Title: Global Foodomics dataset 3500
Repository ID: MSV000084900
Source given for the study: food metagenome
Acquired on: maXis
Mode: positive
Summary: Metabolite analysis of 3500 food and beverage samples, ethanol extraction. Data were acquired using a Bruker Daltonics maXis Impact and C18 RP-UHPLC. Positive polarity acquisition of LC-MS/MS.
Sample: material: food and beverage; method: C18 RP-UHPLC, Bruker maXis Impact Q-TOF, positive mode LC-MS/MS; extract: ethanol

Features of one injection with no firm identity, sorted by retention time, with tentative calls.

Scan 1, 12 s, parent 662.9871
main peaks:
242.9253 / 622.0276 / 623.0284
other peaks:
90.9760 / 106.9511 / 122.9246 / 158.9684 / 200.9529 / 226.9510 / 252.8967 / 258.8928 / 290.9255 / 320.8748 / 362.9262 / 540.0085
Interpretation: Reads as inorganic or metal-containing ion.

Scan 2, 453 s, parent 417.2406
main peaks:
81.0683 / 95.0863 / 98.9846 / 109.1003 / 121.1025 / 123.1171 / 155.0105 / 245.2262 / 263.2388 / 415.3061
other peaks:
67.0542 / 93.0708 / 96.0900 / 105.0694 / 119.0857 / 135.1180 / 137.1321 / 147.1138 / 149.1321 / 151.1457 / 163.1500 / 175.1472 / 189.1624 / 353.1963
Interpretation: Small ions: 149.1321 C11H17+, 137.1321 C10H17+, 123.1171 C9H15+, 119.0857 C9H11+, 109.1003 C8H13+, 105.0694 C8H9+, 67.0542 C5H7+.

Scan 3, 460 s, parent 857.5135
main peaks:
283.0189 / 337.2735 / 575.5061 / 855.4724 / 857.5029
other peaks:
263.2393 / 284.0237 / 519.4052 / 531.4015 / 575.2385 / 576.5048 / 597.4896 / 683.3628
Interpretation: Best ion formula, uncertain: C43H79NaO13P+.

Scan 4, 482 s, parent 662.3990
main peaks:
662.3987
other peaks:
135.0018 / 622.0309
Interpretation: Composition C33H57N3NaO9+; not identified further. This ion alone may not settle the call.

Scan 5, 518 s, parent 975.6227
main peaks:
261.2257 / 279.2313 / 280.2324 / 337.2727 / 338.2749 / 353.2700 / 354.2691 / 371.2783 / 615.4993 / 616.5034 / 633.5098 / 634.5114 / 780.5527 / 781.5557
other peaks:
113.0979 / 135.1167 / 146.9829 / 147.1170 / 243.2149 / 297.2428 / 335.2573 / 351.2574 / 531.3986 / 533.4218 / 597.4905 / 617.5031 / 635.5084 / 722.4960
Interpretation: Small ions: 147.1170 C11H15+, 135.1167 C10H15+.

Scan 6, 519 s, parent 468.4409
main peaks:
311.2946 [C20H39O2+] / 312.2985 / 328.3194 [C20H42NO2+] / 368.3534 [C23H46NO2+] / 369.3527 [C27H45+ loss of C2H13NO3] / 468.4393 [C29H58NO3+ precursor]
other peaks:
81.0682 / 102.0898 / 123.1187 / 184.1669 / 368.2799 / 394.3689 [C25H48NO2+ loss of C4H10O]
Interpretation: [M+H]+ of C29H57NO3; a weak lead is CCCCCCCCCCCCCCCCCC(=O)OCCN1C(C)(C)CC(O)CC1(C)C or something close to it. Class: Fatty Acyls.
Candidates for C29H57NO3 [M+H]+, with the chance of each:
  0.63 CCCCCCCCCCCCCCCCCC(=O)OCCN1C(C)(C)CC(O)CC1(C)C
  0.37 none of these

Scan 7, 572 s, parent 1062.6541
main peaks:
1062.6559 [C52H97NNaO19+ precursor]
other peaks:
220.0355 [C11H8O5+•] / 597.4857 [C37H66NaO4+] / 598.4891 / 599.4914 / 738.5480 [C40H77NNaO9+] / 780.5482 [C40H78NO13+] / 806.5645 [C42H80NO13+] / 807.5809 / 816.5146 / 817.5244 [C41H78NaO14+] / 900.5753 [C46H85NaO15+•] / 979.6093 [C49H89NO18+•] / 980.6046
Interpretation: Ion C52H97NNaO19+, likely [M+Na]+ of C52H97NO19; structure open. This ion alone may not settle the call.

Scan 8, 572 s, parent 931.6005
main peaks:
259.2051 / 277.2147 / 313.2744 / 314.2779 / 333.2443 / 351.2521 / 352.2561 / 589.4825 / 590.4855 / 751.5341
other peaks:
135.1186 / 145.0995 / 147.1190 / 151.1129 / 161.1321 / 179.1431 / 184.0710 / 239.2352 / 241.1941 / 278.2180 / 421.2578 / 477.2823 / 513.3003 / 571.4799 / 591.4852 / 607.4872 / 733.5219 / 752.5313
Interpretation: Precursor loses C6H12O6 to 751.5341. Small ions: 161.1321 C12H17+.

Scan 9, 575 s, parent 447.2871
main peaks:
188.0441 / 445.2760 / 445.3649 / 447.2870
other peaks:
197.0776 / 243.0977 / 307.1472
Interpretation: Composition C28H40NaO3+; not identified further. This scan alone may not settle the call.

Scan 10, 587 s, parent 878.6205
main peaks:
282.2791 [C18H36NO+] / 286.9903 [C9H5NO10+•] / 536.5040 [C34H66NO3+] / 537.5078 / 554.5139 [C34H68NO4+] / 555.5173
other peaks:
264.2692 [C18H34N+] / 272.2592 [C16H34NO2+] / 283.0190 / 305.9792 / 518.4925 [C34H64NO2+] / 538.5105 / 556.5234
Interpretation: A weak lead: Hex2Cer 34:1;O3, C46H87NO14, [M+H]+.

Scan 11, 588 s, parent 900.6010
main peaks:
597.4871 [C37H66NaO4+] / 900.6011 [C46H87NNaO14+ precursor]
other peaks:
104.1075 [C5H14NO+] / 184.0762 [C12H10NO+] / 188.0898 [C6H15NNaO4+] / 237.1098 [C11H18NaO4+] / 263.2500 / 313.2767 [C22H35N+•] / 461.2073 / 598.4934 / 603.5223 [C38H69NO4+•] / 623.2531 / 738.5586 / 739.5475 / 782.4742 / 783.4628 / 816.5123 / 817.5559 [C43H79NO13+•] / 882.5467 / 896.6971 / 898.5734
Interpretation: A weak lead: Hex2Cer 34:1;O3, C46H87NO14, [M+Na]+. This ion alone may not settle the call.

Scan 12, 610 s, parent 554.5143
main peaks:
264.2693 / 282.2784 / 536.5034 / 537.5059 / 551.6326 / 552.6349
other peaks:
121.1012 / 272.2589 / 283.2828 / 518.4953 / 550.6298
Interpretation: Composition C34H68NO4+; not identified further. Some main peaks are unassigned, so the spectrum may be mixed.

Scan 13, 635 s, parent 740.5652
main peaks:
262.2531 [C18H32N+] / 263.2580 / 544.5090 / 740.5640 [C40H79NNaO9+ precursor]
other peaks:
233.2273 / 245.2259 [C18H29+] / 250.2517 [C17H32N+] / 264.2592 / 280.2635 [C18H34NO+] / 282.2795 / 300.2899 [C18H38NO2+] / 306.2824 / 461.2024 / 532.5085 [C35H66NO2+] / 545.5129 / 546.5249 / 562.5208 [C36H68NO3+] / 563.5192 / 724.5697 / 725.5739 / 737.4797
Interpretation: A weak lead: HexCer 34:0;O3, C40H79NO9, [M+Na]+. This ion alone may not settle the call.

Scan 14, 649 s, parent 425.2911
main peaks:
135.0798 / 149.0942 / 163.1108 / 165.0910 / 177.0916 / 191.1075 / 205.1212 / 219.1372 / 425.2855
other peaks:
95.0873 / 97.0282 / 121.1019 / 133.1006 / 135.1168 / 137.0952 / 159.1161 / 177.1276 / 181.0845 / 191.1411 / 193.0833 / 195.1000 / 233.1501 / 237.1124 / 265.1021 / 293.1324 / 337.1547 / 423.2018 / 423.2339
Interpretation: Small ions: 159.1161 C12H15+, 135.1168 C10H15+, 97.0282 C5H5O2+. Formula candidates: C25H37N4O2+ 0.13.

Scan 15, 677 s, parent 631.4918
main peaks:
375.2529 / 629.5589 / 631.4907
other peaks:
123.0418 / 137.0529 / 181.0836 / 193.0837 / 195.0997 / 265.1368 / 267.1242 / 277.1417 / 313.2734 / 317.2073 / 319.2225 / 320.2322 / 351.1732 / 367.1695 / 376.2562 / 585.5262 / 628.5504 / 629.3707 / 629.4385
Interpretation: Best ion formula, uncertain: C37H68NaO6+. This scan alone may not settle the call.
